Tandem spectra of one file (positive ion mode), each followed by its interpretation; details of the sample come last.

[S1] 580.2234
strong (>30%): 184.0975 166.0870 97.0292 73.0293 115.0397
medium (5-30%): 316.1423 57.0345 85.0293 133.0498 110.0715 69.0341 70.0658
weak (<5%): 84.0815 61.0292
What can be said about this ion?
Fragments: 184.0975 C9H14NO3+, 166.0870 C9H12NO2+. Tentative composition C24H38NO15+. Confidence 0.51. RT 5.0 min.

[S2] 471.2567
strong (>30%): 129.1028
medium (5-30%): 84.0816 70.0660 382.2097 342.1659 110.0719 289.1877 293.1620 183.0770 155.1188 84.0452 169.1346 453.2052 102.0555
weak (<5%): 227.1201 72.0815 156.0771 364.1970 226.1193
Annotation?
Tentative composition C20H35N6O7+. This ion alone may not settle the call. Confidence 0.55. RT 5.0 min.

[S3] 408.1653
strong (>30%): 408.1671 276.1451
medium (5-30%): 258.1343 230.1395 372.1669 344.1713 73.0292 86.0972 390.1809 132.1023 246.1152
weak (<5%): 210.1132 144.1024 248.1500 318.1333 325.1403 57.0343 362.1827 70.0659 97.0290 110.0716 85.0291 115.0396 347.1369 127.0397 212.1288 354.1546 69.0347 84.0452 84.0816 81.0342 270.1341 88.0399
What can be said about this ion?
Fragment formulas: 276.1451 C12H22NO6+, 258.1343 C12H20NO5+. Tentative composition C20H26NO8+. Confidence 0.56. RT 5.0 min.

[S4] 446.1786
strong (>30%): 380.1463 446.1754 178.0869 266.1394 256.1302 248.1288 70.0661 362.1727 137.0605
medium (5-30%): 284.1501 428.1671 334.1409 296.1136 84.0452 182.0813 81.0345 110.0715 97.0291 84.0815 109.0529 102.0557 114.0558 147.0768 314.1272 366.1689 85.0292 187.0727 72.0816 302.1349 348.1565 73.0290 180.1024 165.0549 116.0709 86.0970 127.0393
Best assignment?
Low-mass fragments fit 110.0715 C5H8N3+, 97.0291 C5H5O2+, 84.0452 C4H6NO+, 81.0345 C5H5O+, 70.0661 C4H8N+. Tentative formulas, best first: C18H28N3O10+ (score 0.19, explains 96%); C19H24N7O6+ (score 0.17, explains 95%). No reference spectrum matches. RT 5.0 min.

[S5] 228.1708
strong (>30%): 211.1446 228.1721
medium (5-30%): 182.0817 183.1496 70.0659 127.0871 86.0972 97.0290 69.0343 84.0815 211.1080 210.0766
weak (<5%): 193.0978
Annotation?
Mass differences fit NH3 to 211.1446, CH3NO to 183.1496. Tentative composition C11H22N3O2+. This spectrum alone may not be enough to confirm it. Confidence 0.84. RT 5.0 min.
Possible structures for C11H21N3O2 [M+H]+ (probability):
3-(4-aminobutyl)-6-propan-2-ylpiperazine-2,5-dione, CC(C)C1NC(=O)C(CCCCN)NC1=O (in silico) 13%
not listed 87%

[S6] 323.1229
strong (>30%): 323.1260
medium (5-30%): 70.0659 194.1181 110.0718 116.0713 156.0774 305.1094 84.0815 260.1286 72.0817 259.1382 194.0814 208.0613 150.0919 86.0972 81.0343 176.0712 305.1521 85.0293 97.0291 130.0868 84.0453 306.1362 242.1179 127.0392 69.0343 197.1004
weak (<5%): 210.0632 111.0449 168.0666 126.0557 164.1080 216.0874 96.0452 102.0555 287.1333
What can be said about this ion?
Mass differences fit C5H7NO3 to 194.0814. Tentative composition C15H19N2O6+. This ion alone may not settle the call. Confidence 0.58. RT 5.0 min.

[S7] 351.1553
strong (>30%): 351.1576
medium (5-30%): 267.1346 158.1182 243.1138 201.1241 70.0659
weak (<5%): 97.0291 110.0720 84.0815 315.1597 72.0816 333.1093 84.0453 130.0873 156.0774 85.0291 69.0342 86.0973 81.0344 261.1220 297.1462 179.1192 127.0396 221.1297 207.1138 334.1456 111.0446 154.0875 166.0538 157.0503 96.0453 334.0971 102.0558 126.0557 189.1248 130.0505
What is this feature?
Low-mass fragments fit 158.1182 C8H16NO2+, 110.0720 C5H8N3+, 97.0291 C5H5O2+, 84.0815 C5H10N+, 70.0659 C4H8N+. Tentative formulas, best first: C17H23N2O6+ (score 0.50, explains 82%). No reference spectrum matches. RT 5.0 min.

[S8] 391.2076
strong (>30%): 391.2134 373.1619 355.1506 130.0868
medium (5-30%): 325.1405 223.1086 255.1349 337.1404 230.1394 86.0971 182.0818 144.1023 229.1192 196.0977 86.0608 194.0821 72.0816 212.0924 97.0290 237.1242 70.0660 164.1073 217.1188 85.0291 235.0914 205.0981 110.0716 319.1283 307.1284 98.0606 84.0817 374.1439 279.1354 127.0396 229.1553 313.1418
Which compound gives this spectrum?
Low-mass fragments fit 144.1023 C7H14NO2+, 130.0868 C6H12NO2+, 86.0971 C5H12N+, 86.0608 C4H8NO+, 72.0816 C4H10N+. Formula: undetermined. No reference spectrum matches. RT 5.0 min.

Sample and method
Source given for the study: cereal vinegar sediment (food)
Acquired on: Q Exactive HF-X
This injection: extract: 80% methanol; material: cereal vinegar sediment; method: positive mode, HSS T3, Q Exactive HF-X
Title: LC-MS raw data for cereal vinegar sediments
Tags: cereal vinegar sediment, LC-MS
